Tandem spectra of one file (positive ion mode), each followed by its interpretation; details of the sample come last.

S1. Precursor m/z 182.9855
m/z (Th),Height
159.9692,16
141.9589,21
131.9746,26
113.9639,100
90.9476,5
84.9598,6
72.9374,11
Reads as inorganic or metal-containing ion. RT 242 s.

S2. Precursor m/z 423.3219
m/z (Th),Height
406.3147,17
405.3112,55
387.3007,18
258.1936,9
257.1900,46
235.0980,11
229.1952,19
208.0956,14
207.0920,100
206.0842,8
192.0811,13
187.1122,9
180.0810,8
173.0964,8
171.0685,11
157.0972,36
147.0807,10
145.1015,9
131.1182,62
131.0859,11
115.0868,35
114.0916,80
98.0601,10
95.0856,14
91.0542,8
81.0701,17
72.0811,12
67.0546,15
Tentative composition C24H43N2O4+. RT 252 s.
Annotated peaks: 67.0546 C5H7+; 72.0811 C4H10N+; 81.0701 C6H9+; 91.0542 C7H7+; 95.0856 C7H11+; 98.0601 C5H8NO+; 114.0916 C6H12NO+; 115.0868 C5H11N2O+; 131.0859 C10H11+; 131.1182 C6H15N2O+; 145.1015 C11H13+; 147.0807 C10H11O+; 157.0972 C7H13N2O2+; 171.0685 C11H9NO+•; 173.0964 C12H13O+; 180.0810 C13H10N+; 187.1122 C13H15O+; 192.0811 C14H10N+; 229.1952 C17H25+; 387.3007 C24H39N2O2+ loss of 2 H2O; 405.3112 C24H41N2O3+ loss of H2O

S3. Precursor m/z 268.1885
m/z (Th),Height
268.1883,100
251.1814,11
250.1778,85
Losses from the precursor: H2O to 250.1778. Candidate ion formulas, none certain: C13H27NNaO3+ (score 0.23, explains 67%). RT 246 s.

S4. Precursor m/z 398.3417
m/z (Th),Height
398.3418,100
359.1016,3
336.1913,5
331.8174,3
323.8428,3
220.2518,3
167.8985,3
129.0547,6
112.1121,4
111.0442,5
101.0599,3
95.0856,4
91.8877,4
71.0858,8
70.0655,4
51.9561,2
Tentative composition C27H44NO+. A better scan would help confirm this. RT 244 s.

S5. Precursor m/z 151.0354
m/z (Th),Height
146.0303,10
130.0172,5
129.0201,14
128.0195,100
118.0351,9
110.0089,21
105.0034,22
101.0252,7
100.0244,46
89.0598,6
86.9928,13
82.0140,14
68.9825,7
Likely magnesium adduct ion: MgC5H7N2O2+. RT 252 s.

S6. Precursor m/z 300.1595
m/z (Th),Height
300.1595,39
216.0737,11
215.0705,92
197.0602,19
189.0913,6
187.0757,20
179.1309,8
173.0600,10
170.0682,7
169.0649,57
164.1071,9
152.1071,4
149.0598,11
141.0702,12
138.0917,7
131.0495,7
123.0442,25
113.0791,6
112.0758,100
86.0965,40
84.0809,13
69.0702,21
Tentatively O=C(C=CC=CC=Cc1ccc(O)c(O)c1)N1CCCCC1 (C18H21NO3, [M+H]+). RT 240 s.
Possible structures for C18H21NO3 [M+H]+ (probability): O=C(C=CC=CC=Cc1ccc(O)c(O)c1)N1CCCCC1 0.56; something else 0.44
Annotated peaks: 69.0702 C5H9+; 84.0809 C5H10N+; 86.0965 C5H12N+; 112.0758 C6H10NO+; 123.0442 C7H7O2+; 131.0495 C9H7O+; 138.0917 C8H12NO+; 141.0702 C11H9+; 149.0598 C9H9O2+; 152.1071 C9H14NO+; 164.1071 C10H14NO+; 169.0649 C12H9O+; 173.0600 C11H9O2+; 187.0757 C12H11O2+; 189.0913 C12H13O2+; 197.0602 C13H9O2+; 215.0705 C13H11O3+ loss of C5H11N; 300.1595 C18H22NO3+ (precursor)

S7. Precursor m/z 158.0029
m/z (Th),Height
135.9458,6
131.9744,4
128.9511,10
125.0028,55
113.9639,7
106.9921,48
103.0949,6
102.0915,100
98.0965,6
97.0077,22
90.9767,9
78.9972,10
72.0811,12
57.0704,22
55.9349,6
Unassigned. RT 244 s.

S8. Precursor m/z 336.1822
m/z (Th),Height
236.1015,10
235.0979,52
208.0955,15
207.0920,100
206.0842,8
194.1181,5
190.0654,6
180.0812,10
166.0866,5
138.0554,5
[M+H]+ of C19H21N5O, probably N-[[4-[2-(2H-tetrazol-5-yl)phenyl]phenyl]methyl]pentanamide, CCCCC(=O)NCc1ccc(-c2ccccc2-c2nn[nH]n2)cc1. Class: Benzene and substituted derivatives. RT 234 s.
Possible structures for C19H21N5O [M+H]+ (probability): N-[[4-[2-(2H-tetrazol-5-yl)phenyl]phenyl]methyl]pentanamide, CCCCC(=O)NCc1ccc(-c2ccccc2-c2nn[nH]n2)cc1 0.73; something else 0.27
Annotated peaks: 180.0812 C13H10N+; 190.0654 C14H8N+; 207.0920 C14H11N2+; 235.0979 C14H11N4+ (piece *Cc1ccc(-c2ccccc2-c2nn[nH]n2)cc1)

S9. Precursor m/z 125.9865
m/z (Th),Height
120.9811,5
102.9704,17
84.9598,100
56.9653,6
Likely calcium adduct ion: CaC3H4NO2+. RT 252 s.

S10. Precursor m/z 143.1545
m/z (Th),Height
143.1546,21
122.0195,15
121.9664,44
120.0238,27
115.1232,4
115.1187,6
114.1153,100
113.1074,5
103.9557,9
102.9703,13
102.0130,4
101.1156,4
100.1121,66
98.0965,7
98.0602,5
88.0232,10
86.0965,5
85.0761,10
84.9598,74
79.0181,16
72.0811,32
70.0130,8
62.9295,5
Ion C8H19N2+, likely [M+H]+ of C8H18N2; structure open. RT 241 s.
Annotated peaks: 72.0811 C4H10N+ loss of C4H9N; 85.0761 C4H9N2+ loss of C4H10; 86.0965 C5H12N+ loss of C3H7N; 98.0965 C6H12N+ loss of C2H7N; 100.1121 C6H14N+ loss of C2H5N; 113.1074 C6H13N2+ loss of C2H6; 115.1232 C6H15N2+ loss of C2H4; 143.1546 C8H19N2+ (precursor)

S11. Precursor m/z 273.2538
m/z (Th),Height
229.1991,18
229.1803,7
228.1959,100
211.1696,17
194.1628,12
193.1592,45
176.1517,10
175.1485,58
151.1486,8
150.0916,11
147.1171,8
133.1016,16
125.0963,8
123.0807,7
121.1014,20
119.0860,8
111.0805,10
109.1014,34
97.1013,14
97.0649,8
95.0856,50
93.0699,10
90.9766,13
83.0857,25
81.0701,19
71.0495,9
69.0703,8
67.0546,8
Losses from the precursor: C2H7N to 228.1959. Fragments with one fitting formula: 151.1486 C11H19+, 109.1014 C8H13+, 97.1013 C7H13+, 95.0856 C7H11+, 83.0857 C6H11+, 81.0701 C6H9+, 71.0495 C4H7O+, 69.0703 C5H9+, 67.0546 C5H7+. Candidate ion formulas, none certain: C15H33N2O2+ (score 0.21, explains 68%). RT 242 s.

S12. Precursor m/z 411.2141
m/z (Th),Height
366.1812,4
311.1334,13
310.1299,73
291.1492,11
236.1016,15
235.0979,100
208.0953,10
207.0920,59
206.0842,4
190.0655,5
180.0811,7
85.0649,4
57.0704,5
Tentative composition C21H27N6O3+. RT 254 s.
Annotated peaks: 57.0704 C4H9+; 85.0649 C5H9O+; 180.0811 C13H10N+; 190.0655 C14H8N+; 207.0920 C14H11N2+; 235.0979 C14H11N4+; 291.1492 C19H19N2O+; 310.1299 C16H16N5O2+

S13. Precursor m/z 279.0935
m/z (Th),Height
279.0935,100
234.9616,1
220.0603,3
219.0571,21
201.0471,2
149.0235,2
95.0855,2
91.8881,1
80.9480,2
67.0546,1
Tentative composition C18H16OP+. RT 251 s.

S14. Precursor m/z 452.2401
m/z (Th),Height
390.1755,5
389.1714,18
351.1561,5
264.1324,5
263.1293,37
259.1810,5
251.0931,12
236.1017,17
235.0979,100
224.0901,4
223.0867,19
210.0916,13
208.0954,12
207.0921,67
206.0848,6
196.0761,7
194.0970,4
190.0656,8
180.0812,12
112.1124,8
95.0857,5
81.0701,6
Fragments with one fitting formula: 112.1124 C7H14N+, 81.0701 C6H9+. RT 249 s.

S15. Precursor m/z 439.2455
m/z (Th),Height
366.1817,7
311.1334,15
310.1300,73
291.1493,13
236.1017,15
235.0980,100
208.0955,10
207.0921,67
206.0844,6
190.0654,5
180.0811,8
Tentatively CCCCC(=O)N(Cc1ccc(-c2ccccc2-c2nn[nH]n2)cc1)C(C)C(=O)OC or a related isomer (C23H27N5O3, [M+NH4]+). RT 254 s.
Annotated peaks: 180.0811 C13H10N+; 190.0654 C14H8N+; 207.0921 C14H11N2+; 235.0980 C14H11N4+; 291.1493 C19H19N2O+; 310.1300 C16H16N5O2+; 366.1817 C21H24N3O3+ loss of C2H7N3

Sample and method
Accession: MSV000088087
